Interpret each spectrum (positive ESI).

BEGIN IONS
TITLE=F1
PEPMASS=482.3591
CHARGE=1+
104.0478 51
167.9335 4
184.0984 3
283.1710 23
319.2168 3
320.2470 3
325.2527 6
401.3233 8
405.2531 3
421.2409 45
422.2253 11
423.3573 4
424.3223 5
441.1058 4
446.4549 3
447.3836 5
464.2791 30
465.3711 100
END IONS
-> Best ion formula, uncertain: C24H53NO6P+. This scan alone may not settle the call. Some main peaks are unassigned, so the spectrum may be mixed. RT = 8.3 min

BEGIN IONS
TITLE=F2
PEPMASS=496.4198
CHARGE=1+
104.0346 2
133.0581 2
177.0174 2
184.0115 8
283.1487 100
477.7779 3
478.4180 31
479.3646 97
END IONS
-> Ion formula C26H58NO7+; adduct and structure open. This scan alone may not settle the call. Some main peaks are unassigned, so the spectrum may be mixed. RT = 8.4 min

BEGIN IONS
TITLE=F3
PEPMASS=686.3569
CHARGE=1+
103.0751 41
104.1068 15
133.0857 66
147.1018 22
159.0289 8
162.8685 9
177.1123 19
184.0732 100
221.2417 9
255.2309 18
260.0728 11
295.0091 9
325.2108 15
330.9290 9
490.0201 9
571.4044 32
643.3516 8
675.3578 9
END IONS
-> Low-mass fragments fit 159.0289 C6H7O5+, 147.1018 C7H15O3+, 133.0857 C6H13O3+, 104.1068 C5H14NO+, 103.0751 C5H11O2+. Commonly read as 133.0857 (polyethylene glycol unit), though other structures fit. No confident formula. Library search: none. RT = 8.2 min

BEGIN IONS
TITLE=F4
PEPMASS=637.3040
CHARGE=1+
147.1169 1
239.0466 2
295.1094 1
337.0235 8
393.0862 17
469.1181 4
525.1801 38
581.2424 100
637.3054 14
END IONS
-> Best ion formula, uncertain: C33H51O8P2+. Another ion of the same compound would help confirm this. Estimated probability 0.71. RT = 8.0 min.
Annotated peaks: 637.3054: C33H51O8P2+ (precursor) | 581.2424: C29H43O8P2+ loss of C4H8 | 525.1801: C25H35O8P2+ | 469.1181: C21H27O8P2+ | 393.0862: C15H23O8P2+ | 337.0235: C11H15O8P2+

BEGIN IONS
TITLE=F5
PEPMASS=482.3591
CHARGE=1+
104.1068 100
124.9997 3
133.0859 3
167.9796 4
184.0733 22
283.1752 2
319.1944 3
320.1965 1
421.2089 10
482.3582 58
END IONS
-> Probably LPC O-16:0, C24H52NO6P, as [M+H]+. Estimated probability 0.82. RT = 8.2 min.
Annotated peaks: 482.3582: C24H53NO6P+ (precursor) | 184.0733: C5H15NO4P+ | 104.1068: C5H14NO+

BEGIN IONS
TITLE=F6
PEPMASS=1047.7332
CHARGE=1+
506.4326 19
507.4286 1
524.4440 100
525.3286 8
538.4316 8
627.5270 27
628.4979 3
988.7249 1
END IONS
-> Ion formula C52H109N2O14P2+; adduct and structure open. This scan alone may not settle the call. Some main peaks are unassigned, so the spectrum may be mixed. RT = 8.9 min

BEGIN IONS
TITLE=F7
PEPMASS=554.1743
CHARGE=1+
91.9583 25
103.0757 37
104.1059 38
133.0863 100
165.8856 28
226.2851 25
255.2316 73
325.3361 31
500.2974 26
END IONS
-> Low-mass fragments fit 133.0863 C6H13O3+, 103.0757 C5H11O2+. Commonly read as 133.0863 (polyethylene glycol unit), though other structures fit. No confident formula. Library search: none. RT = 8.7 min

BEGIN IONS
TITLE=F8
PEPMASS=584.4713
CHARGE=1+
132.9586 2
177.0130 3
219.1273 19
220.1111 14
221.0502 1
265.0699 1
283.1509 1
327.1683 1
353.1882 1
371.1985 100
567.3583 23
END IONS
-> Best ion formula, uncertain: C30H66NO9+. This scan alone may not settle the call. Some main peaks are unassigned, so the spectrum may be mixed. RT = 8.1 min

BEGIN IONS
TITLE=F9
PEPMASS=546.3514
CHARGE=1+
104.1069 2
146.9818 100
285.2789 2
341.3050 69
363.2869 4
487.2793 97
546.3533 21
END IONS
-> Probably LPC 18:0, C26H54NO7P, as [M+Na]+. Estimated probability 0.74. RT = 8.6 min.
Annotated peaks: 546.3533: C26H54NNaO7P+ (precursor) | 487.2793: C23H45NaO7P+ loss of C3H9N | 341.3050: C21H41O3+ | 146.9818: C2H5NaO4P+

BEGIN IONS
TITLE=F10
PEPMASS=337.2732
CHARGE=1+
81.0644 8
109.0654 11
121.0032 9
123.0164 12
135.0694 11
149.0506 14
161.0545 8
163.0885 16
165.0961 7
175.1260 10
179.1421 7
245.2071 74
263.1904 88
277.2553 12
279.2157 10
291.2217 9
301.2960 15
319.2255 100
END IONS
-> Ion formula C21H37O3+; adduct and structure open. This scan alone may not settle the call. Some main peaks are unassigned, so the spectrum may be mixed. RT = 8.5 min

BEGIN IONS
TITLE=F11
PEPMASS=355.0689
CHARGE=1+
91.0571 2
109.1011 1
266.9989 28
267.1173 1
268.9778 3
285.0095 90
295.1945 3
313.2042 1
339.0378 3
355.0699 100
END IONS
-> Likely siloxane background ion. Estimated probability 0.95. RT = 8.7 min

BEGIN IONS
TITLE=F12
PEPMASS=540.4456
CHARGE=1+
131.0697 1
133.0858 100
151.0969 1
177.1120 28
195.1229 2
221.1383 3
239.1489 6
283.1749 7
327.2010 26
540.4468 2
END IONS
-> Tentatively CCCCCCCCCCCCCCOCCOCCOCCOCCOCCOCCOCCO or a related isomer (C28H58O8, [M+NH4]+). Class: Organooxygen compounds. Estimated probability 0.51. RT = 8.4 min.
Candidates for C28H58O8 [M+NH4]+, with the chance of each: CCCCCCCCCCCCCCOCCOCCOCCOCCOCCOCCOCCO (0.51) | CCCCCCCCCCCCC(C)OCCOCCOCCOCCOCCOCCOCCO (in silico) (0.03) | other (0.46)
Annotated peaks: 540.4468: C28H62NO8+ (precursor) | 327.2010: C14H31O8+ | 283.1749: C12H27O7+ | 239.1489: C10H23O6+

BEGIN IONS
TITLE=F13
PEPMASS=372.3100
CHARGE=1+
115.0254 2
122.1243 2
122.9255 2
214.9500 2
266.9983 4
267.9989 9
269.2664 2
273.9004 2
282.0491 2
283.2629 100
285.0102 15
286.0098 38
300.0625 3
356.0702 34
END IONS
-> Best ion formula, uncertain: C21H42NO4+. This scan alone may not settle the call. Estimated probability 0.81. RT = 8.5 min.
Annotated peaks: 283.2629: C18H35O2+ loss of C3H7NO2

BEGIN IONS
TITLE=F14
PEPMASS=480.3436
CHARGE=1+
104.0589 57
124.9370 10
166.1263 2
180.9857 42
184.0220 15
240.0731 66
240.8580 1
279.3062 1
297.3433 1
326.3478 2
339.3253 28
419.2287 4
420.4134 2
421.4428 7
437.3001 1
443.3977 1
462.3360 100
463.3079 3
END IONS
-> Best ion formula, uncertain: C24H51NO6P+. RT = 8.0 min

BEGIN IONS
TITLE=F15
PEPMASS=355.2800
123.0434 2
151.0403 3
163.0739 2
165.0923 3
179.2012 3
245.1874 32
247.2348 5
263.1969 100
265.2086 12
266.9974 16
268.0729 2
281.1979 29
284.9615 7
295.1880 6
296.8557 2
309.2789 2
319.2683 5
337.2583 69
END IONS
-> Likely siloxane background ion. This scan alone may not settle the call. Estimated probability 0.93. RT = 8.5 min

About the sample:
MS platform: LTQ Velos ETD
Sample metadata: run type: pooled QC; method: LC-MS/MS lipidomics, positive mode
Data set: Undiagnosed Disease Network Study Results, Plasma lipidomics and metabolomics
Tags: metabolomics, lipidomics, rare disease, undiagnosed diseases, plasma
